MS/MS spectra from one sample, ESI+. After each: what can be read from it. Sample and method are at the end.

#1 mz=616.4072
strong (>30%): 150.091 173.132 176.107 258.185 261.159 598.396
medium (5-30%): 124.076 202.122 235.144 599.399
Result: Low-mass fragments fit 173.132 C13H17+, 150.091 C9H12NO+, 124.076 C7H10NO+. No confident formula. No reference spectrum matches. Retention 2.5 min.

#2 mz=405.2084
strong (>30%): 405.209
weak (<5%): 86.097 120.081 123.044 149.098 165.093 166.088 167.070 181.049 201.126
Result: Low-mass fragments fit 123.044 C7H7O2+, 120.081 C8H10N+, 86.097 C5H12N+. Possible markers: 120.081 (phenylalanine immonium), 86.097 (leucine or isoleucine immonium). No confident formula. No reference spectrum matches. Retention 2.2 min.

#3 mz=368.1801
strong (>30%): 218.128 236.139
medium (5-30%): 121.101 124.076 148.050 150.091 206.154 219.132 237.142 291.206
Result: Likely formula C17H25N3O6 ([M+H]+, ion C17H26N3O6+). Class: Pyrimidine nucleosides. Retention 2.5 min.
Annotated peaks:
  236.139 C12H18N3O2+ (C5H8O4 lost)
  218.128 C12H16N3O+ (C5H10O5 lost)
  206.154 C13H20NO+ (C4H6N2O5 lost)
  150.091 C9H12NO+
  148.050 C7H6N3O+
  124.076 C7H10NO+
  121.101 C9H13+
Ranked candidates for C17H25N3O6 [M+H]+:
  CCCCCC(O)c1cnc2ccn(C3OC(CO)C(O)C3O)c(=O)n12 (in silico) 0.15
  something else 0.85

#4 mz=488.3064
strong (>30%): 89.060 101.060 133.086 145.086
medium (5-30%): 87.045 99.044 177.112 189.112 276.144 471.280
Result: Tentatively CCOC(=O)CCOCCOCCOCCOCCOCCOCCOCCOCCO (C21H42O11, [M+NH4]+). Retention 2.5 min.
Annotated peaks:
  471.280 C21H43O11+ (NH3 lost)
  189.112 C9H17O4+
  177.112 C8H17O4+
  145.086 C7H13O3+
  133.086 C6H13O3+
  101.060 C5H9O2+
  99.044 C5H7O2+
  89.060 C4H9O2+
  87.045 C4H7O2+
Ranked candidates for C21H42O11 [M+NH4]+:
  CCOC(=O)CCOCCOCCOCCOCCOCCOCCOCCOCCO 0.63
  something else 0.37

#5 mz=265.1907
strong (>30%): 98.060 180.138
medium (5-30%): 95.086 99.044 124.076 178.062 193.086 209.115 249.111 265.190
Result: Ion formula probably C15H25N2O2+. Retention 2.1 min.
Annotated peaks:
  265.190 precursor
  180.138 C11H18NO+ (C4H7NO lost)
  124.076 C7H10NO+ (C8H15NO lost)
  99.044 C5H7O2+ (C10H18N2 lost)
  98.060 C5H8NO+ (C10H17NO lost)
  95.086 C7H11+ (C8H14N2O2 lost)

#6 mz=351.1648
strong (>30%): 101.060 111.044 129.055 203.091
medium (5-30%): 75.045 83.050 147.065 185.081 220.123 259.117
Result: Likely formula C15H26O9 ([M+H]+, ion C15H27O9+). Retention 1.6 min.
Annotated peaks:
  259.117 C12H19O6+ (C3H8O3 lost)
  203.091 C9H15O5+ (C6H12O4 lost)
  185.081 C9H13O4+ (C6H14O5 lost)
  147.065 C6H11O4+
  129.055 C6H9O3+
  111.044 C6H7O2+
  101.060 C5H9O2+
  83.050 C5H7O+

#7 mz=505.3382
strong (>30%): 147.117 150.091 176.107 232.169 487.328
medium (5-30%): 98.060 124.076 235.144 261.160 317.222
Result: Neutral losses: H2O to 487.328. Ranked ion formulas (unconfirmed): C27H45N4O5+ (score 0.58, explains 95%). The first would be C27H44N4O5 as [M+H]+. If C27H45N4O5+: peaks explained: 487.328 C27H43N4O4+, 317.222 C19H29N2O2+, 261.160 C15H21N2O2+, 235.144 C13H19N2O2+, 232.169 C15H22NO+, 176.107 C11H14NO+, 150.091 C9H12NO+, 147.117 C11H15+, 124.076 C7H10NO+, 98.060 C5H8NO+. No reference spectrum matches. Retention 2.4 min.

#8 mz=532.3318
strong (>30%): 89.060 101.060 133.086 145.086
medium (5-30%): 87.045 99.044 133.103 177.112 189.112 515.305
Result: Tentatively CCOC(=O)CCOCCOCCOCCOCCOCCOCCOCCOCCOCCO (C23H46O12, [M+NH4]+). Class: Carboxylic acids and derivatives. Retention 2.6 min.
Annotated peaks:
  515.305 C23H47O12+ (NH3 lost)
  189.112 C9H17O4+
  177.112 C8H17O4+
  145.086 C7H13O3+
  133.086 C6H13O3+
  101.060 C5H9O2+
  99.044 C5H7O2+
  89.060 C4H9O2+
  87.045 C4H7O2+
Ranked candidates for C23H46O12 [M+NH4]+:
  CCOC(=O)CCOCCOCCOCCOCCOCCOCCOCCOCCOCCO 0.62
  OCCOCCOCCOCCOCCOCCOCCOCCOCCOCCOCC1CO1 0.06
  something else 0.32

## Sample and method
Source: Homo sapiens
MS platform: Q Exactive
Preparation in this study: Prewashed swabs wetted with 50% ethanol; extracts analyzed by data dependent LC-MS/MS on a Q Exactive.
Material: skin and surface swab
Extract: 50% ethanol swab
Project: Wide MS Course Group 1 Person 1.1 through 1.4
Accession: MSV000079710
